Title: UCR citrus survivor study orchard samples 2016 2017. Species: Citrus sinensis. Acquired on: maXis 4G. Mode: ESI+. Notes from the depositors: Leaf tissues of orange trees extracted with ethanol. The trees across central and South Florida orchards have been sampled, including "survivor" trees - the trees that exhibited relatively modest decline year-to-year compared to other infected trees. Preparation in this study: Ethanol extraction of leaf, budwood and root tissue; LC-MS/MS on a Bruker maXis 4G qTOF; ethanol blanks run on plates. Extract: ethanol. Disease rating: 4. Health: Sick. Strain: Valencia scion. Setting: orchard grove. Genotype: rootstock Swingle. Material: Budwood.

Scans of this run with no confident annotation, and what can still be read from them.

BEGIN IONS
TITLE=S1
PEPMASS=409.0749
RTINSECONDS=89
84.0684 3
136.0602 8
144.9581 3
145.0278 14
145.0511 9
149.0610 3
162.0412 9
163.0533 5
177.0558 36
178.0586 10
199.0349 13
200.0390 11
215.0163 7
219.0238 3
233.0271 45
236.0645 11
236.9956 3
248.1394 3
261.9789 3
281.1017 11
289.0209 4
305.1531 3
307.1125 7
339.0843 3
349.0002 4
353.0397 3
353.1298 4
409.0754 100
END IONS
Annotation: Tentative composition C16H18NaO11+.
Possible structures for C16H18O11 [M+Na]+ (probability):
- O-Feruloylgalactaric acid, COc1cc(C=CC(=O)OC(C(=O)O)C(O)C(O)C(O)C(=O)O)ccc1O 0.14
- something else 0.86
Assigned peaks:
- 409.0754 = C16H18NaO11+ (precursor)
- 289.0209 = C10H9O10+
- 233.0271 = C6H10NaO8+
- 215.0163 = C6H8NaO7+
- 177.0558 = C10H9O3+
- 149.0610 = C9H9O2+
- 145.0511 = C6H9O4+
- 145.0278 = C9H5O2+

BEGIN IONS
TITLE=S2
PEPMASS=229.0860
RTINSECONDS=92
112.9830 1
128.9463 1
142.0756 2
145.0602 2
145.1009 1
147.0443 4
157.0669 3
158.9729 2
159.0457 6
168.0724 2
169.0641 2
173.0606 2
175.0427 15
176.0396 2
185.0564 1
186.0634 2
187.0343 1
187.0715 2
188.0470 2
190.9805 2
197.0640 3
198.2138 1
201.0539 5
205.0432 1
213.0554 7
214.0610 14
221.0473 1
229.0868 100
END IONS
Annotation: Composition C14H13O3+; not identified further. A better scan would help confirm this.

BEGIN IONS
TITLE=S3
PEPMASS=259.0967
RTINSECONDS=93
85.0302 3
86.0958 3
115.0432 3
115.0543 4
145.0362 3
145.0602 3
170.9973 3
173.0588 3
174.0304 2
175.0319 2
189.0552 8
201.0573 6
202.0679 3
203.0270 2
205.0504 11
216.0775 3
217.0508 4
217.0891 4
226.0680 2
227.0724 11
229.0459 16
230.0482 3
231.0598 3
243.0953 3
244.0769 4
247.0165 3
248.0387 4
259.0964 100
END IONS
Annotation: Neutral losses: CH4O to 227.0724, C3H6 to 217.0508. By mass alone: 115.0543 C9H7+, 86.0958 C5H12N+.

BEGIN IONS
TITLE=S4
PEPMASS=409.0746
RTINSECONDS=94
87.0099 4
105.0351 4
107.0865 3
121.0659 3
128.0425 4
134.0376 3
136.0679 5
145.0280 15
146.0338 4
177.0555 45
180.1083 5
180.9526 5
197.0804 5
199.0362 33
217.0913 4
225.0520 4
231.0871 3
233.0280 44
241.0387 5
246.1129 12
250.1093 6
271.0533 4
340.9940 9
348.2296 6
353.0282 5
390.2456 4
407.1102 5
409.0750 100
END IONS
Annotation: [M+Na]+ of C16H18O11, probably O-Feruloylgalactaric acid, COc1cc(C=CC(=O)OC(C(=O)O)C(O)C(O)C(O)C(=O)O)ccc1O. Class: Organooxygen compounds. A better scan would help confirm this.
Possible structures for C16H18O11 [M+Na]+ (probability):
- O-Feruloylgalactaric acid, COc1cc(C=CC(=O)OC(C(=O)O)C(O)C(O)C(O)C(=O)O)ccc1O 0.80
- something else 0.20
Assigned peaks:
- 409.0750 = C16H18NaO11+ (precursor)
- 231.0871 = C10H15O6+
- 225.0520 = C12H10NaO3+
- 199.0362 = C10H8NaO3+
- 177.0555 = C10H9O3+ feruloyl acylium
- 145.0280 = C9H5O2+
- 121.0659 = C8H9O+
- 107.0865 = C8H11+

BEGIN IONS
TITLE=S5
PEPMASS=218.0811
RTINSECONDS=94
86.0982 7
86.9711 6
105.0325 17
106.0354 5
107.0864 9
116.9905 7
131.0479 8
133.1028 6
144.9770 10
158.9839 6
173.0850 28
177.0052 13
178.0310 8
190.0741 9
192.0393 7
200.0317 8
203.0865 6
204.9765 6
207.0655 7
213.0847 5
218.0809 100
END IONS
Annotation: Composition C12H12NO3+; not identified further. A better scan would help confirm this.

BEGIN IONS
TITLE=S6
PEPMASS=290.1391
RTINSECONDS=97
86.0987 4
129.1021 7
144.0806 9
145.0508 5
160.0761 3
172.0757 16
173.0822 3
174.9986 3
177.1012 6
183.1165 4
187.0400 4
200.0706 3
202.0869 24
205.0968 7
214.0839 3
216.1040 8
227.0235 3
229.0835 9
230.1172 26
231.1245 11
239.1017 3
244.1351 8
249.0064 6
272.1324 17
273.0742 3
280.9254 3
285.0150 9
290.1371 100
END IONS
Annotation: Likely formula C16H19NO4 ([M+H]+, ion C16H20NO4+).
Assigned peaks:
- 290.1371 = C16H20NO4+ (precursor)
- 244.1351 = C15H18NO2+ (CH2O2 lost)
- 230.1172 = C14H16NO2+ (C2H4O2 lost)
- 216.1040 = C13H14NO2+ (C3H6O2 lost)
- 202.0869 = C12H12NO2+ (C4H8O2 lost)
- 200.0706 = C12H10NO2+ (C4H10O2 lost)
- 187.0400 = C11H7O3+
- 183.1165 = C14H15+
- 173.0822 = C8H13O4+
- 172.0757 = C11H10NO+
- 160.0761 = C10H10NO+
- 145.0508 = C6H9O4+
- 144.0806 = C10H10N+

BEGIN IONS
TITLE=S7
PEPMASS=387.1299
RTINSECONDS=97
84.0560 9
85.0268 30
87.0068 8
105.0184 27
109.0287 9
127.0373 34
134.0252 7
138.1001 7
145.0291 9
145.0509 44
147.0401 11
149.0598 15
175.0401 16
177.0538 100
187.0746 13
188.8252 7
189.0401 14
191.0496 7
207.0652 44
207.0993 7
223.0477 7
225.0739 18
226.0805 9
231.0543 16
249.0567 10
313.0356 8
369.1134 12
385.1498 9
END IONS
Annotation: Neutral losses: C6H12O6 to 207.0652. By mass alone: 105.0184 C3H5O4+, 87.0068 C3H3O3+. Formula candidates: C18H19N4O6+ 0.17.

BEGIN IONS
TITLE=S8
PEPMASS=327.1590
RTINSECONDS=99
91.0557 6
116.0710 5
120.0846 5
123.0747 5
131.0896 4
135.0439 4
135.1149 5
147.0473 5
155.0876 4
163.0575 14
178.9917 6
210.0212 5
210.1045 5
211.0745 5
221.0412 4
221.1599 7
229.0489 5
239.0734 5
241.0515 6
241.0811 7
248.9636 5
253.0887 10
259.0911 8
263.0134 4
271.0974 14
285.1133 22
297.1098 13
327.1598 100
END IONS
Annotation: Likely formula C20H22O4 ([M+H]+, ion C20H23O4+).

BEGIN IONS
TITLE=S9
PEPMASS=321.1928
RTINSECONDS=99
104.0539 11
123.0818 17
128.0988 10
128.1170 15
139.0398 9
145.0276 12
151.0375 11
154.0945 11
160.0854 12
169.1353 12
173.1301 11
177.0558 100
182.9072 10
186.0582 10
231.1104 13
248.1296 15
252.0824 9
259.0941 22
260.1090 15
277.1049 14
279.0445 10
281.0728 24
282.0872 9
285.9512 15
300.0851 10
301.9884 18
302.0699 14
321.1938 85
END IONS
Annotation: Tentative composition C16H25N4O3+. A better scan would help confirm this.

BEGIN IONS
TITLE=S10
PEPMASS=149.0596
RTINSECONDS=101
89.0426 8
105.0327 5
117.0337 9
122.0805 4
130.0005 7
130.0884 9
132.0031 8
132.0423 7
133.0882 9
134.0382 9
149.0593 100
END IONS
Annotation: Tentative composition C9H9O2+.

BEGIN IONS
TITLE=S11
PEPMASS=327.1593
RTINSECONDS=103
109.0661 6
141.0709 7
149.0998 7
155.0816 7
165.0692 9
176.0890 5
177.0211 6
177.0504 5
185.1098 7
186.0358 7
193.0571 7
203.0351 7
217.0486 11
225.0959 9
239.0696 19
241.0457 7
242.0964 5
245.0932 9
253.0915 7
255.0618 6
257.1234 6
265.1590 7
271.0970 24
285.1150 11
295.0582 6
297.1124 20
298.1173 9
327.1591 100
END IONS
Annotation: Tentative composition C20H23O4+.

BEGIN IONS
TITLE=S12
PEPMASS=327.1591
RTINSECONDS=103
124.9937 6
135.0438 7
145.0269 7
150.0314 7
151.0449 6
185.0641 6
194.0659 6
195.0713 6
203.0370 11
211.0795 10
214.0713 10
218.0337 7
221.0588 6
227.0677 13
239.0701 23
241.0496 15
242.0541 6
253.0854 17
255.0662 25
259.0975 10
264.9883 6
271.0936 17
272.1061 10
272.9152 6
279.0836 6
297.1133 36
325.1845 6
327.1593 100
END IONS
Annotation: Likely formula C20H22O4 ([M+H]+, ion C20H23O4+).

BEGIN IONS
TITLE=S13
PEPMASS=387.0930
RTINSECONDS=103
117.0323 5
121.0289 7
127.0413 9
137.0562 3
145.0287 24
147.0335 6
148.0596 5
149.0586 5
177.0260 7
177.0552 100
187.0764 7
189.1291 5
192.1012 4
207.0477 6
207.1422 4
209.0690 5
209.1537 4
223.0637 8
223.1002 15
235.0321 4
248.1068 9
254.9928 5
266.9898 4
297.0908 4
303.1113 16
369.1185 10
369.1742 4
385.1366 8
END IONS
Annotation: Likely formula C16H18O11 ([M+H]+, ion C16H19O11+). A better scan would help confirm this.
Possible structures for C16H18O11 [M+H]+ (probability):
- O-Feruloylgalactaric acid, COc1cc(C=CC(=O)OC(C(=O)O)C(O)C(O)C(O)C(=O)O)ccc1O 0.30
- something else 0.70
Assigned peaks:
- 187.0764 = C12H11O2+
- 177.0552 = C10H9O3+
- 149.0586 = C9H9O2+
- 145.0287 = C9H5O2+
- 121.0289 = C7H5O2+
- 117.0323 = C8H5O+

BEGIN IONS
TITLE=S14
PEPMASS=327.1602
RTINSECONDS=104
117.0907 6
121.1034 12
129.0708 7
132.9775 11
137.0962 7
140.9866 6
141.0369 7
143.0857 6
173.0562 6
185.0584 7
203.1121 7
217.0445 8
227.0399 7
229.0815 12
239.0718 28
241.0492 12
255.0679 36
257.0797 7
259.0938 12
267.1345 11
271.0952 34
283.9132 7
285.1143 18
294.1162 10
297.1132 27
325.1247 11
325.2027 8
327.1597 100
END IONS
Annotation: Likely formula C20H22O4 ([M+H]+, ion C20H23O4+).

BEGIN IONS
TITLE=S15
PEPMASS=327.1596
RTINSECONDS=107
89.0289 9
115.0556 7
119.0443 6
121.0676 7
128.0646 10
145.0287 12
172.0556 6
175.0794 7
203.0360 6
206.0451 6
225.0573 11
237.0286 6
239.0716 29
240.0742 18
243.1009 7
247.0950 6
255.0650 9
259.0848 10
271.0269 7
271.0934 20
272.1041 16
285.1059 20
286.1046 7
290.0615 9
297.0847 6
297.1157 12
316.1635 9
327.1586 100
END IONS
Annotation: Tentative composition C20H23O4+.

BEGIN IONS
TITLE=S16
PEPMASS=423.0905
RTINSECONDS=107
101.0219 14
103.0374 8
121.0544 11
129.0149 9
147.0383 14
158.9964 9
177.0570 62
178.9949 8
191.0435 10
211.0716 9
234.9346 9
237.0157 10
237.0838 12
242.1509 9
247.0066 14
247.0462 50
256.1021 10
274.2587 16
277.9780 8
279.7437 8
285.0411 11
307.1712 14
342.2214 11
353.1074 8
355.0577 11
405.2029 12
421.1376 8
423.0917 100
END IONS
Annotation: Composition C17H20NaO11+; not identified further. A better scan would help confirm this.

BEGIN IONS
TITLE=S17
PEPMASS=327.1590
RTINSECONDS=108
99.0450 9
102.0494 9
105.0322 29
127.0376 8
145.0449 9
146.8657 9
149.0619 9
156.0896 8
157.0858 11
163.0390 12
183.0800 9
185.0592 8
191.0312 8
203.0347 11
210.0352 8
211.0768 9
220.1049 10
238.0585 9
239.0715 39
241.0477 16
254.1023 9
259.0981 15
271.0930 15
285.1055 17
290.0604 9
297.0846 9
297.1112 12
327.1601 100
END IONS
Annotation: Tentative composition C20H23O4+.

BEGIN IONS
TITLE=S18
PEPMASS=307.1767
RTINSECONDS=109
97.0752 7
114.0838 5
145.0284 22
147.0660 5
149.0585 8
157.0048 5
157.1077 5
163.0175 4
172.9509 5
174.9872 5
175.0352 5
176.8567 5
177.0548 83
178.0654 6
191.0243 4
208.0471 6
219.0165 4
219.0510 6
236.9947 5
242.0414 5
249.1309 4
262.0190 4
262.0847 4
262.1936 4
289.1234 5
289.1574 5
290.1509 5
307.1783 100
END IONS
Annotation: [M+H]+ of C15H22N4O3; best candidate, uncertain: Feruloyl agmatine, COc1cc(C=CC(=O)NCCCCNC(=N)N)ccc1O. Class: Cinnamic acids and derivatives.
Possible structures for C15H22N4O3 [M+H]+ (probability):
- Feruloyl agmatine, COc1cc(C=CC(=O)NCCCCNC(=N)N)ccc1O 0.60
- something else 0.40
Assigned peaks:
- 307.1783 = C15H23N4O3+ (precursor)
- 290.1509 = C15H20N3O3+ (NH3 lost)
- 178.0654 = C13H8N+
- 177.0548 = C10H9O3+
- 157.1077 = C6H13N4O+
- 147.0660 = C7H7N4+
- 145.0284 = C9H5O2+
- 97.0752 = C5H9N2+

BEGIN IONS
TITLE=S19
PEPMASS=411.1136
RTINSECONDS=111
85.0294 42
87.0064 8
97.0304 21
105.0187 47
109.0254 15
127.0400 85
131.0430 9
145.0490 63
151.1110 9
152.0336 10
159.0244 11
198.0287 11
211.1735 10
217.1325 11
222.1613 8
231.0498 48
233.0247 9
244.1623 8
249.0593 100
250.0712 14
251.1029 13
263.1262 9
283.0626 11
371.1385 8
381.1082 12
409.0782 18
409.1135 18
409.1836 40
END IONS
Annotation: Likely formula C15H22O13 ([M+H]+, ion C15H23O13+).
Assigned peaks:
- 249.0593 = C9H13O8+
- 231.0498 = C9H11O7+
- 151.1110 = C10H15O+
- 145.0490 = C6H9O4+
- 127.0400 = C6H7O3+
- 105.0187 = C3H5O4+
- 87.0064 = C3H3O3+
- 85.0294 = C4H5O2+
